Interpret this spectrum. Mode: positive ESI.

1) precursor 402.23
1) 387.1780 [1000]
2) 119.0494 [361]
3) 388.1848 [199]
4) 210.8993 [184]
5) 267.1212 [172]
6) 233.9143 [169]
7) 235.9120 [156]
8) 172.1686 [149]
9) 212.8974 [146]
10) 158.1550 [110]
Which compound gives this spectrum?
No confident match or formula. Elutes at 247 s.

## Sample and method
Organism or sample type: Homo sapiens
Acquired on: Q Exactive
Smoking: NonSmoker
Clinical group: resistant hypertension patients
Method: pHILIC, Q Exactive, positive mode MS/MS
Material: urine
Extract: chloroform/methanol/water (1:3:1)
Title: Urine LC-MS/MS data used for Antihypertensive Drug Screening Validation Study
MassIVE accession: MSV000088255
